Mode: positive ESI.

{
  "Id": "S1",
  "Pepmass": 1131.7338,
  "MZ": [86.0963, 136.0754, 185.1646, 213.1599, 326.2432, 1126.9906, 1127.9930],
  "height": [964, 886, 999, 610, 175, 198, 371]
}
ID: By mass alone: 136.0754 C8H10NO+, 86.0963 C5H12N+. Possible markers: 136.0754 (tyrosine immonium), 86.0963 (leucine or isoleucine immonium). Retention 495 s.

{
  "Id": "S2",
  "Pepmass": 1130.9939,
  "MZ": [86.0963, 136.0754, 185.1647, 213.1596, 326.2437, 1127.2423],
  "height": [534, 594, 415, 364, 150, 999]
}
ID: By mass alone: 136.0754 C8H10NO+, 86.0963 C5H12N+. Possible markers: 136.0754 (tyrosine immonium), 86.0963 (leucine or isoleucine immonium). Retention 496 s.

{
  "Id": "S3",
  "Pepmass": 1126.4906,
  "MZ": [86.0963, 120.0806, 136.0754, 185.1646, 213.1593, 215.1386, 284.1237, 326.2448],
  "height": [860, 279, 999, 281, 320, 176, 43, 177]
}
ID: By mass alone: 136.0754 C8H10NO+, 120.0806 C8H10N+, 86.0963 C5H12N+. Possible markers: 136.0754 (tyrosine immonium), 120.0806 (phenylalanine immonium), 86.0963 (leucine or isoleucine immonium). Retention 502 s.

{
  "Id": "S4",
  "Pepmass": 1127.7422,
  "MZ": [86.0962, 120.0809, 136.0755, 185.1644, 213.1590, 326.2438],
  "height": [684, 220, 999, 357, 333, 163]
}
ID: By mass alone: 136.0755 C8H10NO+, 120.0809 C8H10N+, 86.0962 C5H12N+. Possible markers: 136.0755 (tyrosine immonium), 120.0809 (phenylalanine immonium), 86.0962 (leucine or isoleucine immonium). Retention 502 s.

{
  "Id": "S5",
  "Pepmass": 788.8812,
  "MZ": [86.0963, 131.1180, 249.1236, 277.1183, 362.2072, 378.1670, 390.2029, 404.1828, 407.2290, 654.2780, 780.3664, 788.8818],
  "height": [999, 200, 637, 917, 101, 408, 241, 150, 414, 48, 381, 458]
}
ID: By mass alone: 131.1180 C6H15N2O+, 86.0963 C5H12N+. Possible markers: 86.0963 (leucine or isoleucine immonium). Retention 512 s.

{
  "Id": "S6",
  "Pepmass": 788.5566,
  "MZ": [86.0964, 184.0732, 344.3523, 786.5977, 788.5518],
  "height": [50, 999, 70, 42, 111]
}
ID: Ion formula probably C46H79NO7P+. A better scan would help confirm this. Estimated probability 0.68. Retention 1105 s.
Fragment ions: 788.5518 C46H79NO7P+ precursor; 344.3523 C21H46NO2+; 86.0964 C5H12N+

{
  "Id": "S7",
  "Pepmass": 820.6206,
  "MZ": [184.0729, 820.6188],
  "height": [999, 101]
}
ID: Likely formula C48H86NO7P ([M+H]+, ion C48H87NO7P+). Class: Glycerophospholipids. Estimated probability 0.88. Retention 1117 s.

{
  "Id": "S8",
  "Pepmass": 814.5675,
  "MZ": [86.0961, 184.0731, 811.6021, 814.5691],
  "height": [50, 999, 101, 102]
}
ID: Ion formula probably C46H82NNaO7P+. Class: Glycerophospholipids. This ion alone may not settle the call. Estimated probability 0.82. Retention 1149 s.
Fragment ions: 814.5691 C46H82NNaO7P+ precursor; 86.0961 C5H12N+

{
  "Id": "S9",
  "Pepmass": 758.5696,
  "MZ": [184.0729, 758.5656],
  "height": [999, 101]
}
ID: Ion formula probably C42H81NO8P+. Estimated probability 0.55. Retention 1152 s.

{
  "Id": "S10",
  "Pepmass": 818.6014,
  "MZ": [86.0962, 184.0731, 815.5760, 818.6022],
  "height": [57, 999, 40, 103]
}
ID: Likely formula C48H84NO7P ([M+H]+, ion C48H85NO7P+). Class: Glycerophospholipids. Estimated probability 0.82. Retention 1174 s.
Fragment ions: 818.6022 C48H85NO7P+ precursor; 86.0962 C5H12N+

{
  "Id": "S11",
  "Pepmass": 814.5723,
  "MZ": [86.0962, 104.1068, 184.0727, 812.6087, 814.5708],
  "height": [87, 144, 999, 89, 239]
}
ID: Probably LPC 40:9, C48H80NO7P, as [M+H]+. A better scan would help confirm this. Estimated probability 0.77. Retention 1196 s.
Fragment ions: 814.5708 C48H81NO7P+ precursor; 104.1068 C5H14NO+; 86.0962 C5H12N+

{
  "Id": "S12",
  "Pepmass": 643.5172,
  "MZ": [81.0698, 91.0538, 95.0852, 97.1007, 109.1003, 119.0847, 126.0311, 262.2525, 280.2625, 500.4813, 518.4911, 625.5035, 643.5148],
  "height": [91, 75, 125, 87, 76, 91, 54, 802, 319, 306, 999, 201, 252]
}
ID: Likely formula C36H71N2O5P ([M+H]+, ion C36H72N2O5P+). Estimated probability 0.73. Retention 1206 s.
Structure candidates for C36H71N2O5P [M+H]+, most likely first: CCCCCCCCCC=CCCC=CC(O)C(COP(=O)(O)CCN)NC(=O)CCCCCCCCCCCCCCC: 57%; other: 43%
Fragment ions: 643.5148 C36H72N2O5P+ precursor; 625.5035 C36H70N2O4P+ loss of H2O; 518.4911 C34H64NO2+; 500.4813 C34H62NO+; 280.2625 C18H34NO+; 262.2525 C18H32N+; 126.0311 C2H9NO3P+; 119.0847 C9H11+; 109.1003 C8H13+; 97.1007 C7H13+; 95.0852 C7H11+; 91.0538 C7H7+; 81.0698 C6H9+

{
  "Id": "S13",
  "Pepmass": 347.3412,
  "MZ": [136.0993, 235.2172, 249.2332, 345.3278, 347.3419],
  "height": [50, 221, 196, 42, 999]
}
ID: Ion formula probably C23H43N2+. A better scan would help confirm this. Retention 1235 s.

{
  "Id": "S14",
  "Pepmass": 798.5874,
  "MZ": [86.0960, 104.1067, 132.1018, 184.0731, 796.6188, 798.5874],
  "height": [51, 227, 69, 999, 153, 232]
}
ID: By mass alone: 132.1018 C6H14NO2+, 104.1067 C5H14NO+, 86.0960 C5H12N+. Possible markers: 104.1067 (choline). Retention 1262 s.

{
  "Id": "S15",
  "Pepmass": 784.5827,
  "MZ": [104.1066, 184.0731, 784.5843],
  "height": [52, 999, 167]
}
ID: Likely formula C44H82NO8P ([M+H]+, ion C44H83NO8P+). Class: Glycerophospholipids. A better scan would help confirm this. Estimated probability 0.86. Retention 1271 s.
Fragment ions: 784.5843 C44H83NO8P+ precursor; 104.1066 C5H14NO+

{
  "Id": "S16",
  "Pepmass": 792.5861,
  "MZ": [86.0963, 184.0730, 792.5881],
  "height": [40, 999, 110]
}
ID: Probably PC O-38:6, C46H82NO7P, as [M+H]+. Estimated probability 0.80. Retention 1328 s.
Fragment ions: 792.5881 C46H83NO7P+ precursor; 86.0963 C5H12N+

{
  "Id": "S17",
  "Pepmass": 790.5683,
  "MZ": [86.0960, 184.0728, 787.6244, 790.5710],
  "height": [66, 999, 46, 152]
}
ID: Ion formula probably C46H81NO7P+. A better scan would help confirm this. Estimated probability 0.53. Retention 1392 s.
Fragment ions: 790.5710 C46H81NO7P+ precursor; 86.0960 C5H12N+

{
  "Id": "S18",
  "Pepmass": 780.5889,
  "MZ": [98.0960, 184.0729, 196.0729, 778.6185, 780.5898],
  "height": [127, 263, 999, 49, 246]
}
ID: Ion formula probably C45H83NO7P+. Retention 1415 s.
Fragment ions: 780.5898 C45H83NO7P+ precursor; 196.0729 C6H15NO4P+; 98.0960 C6H12N+

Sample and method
Source: Orbicella faveolata
Acquired on: impact II
Preparation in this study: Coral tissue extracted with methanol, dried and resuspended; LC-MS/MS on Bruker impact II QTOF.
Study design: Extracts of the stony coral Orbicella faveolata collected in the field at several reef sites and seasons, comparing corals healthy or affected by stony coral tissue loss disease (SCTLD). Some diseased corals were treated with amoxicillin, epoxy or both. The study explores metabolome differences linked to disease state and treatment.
Setting: ECA
Material: coral tissue extract
Time: Summer
Title: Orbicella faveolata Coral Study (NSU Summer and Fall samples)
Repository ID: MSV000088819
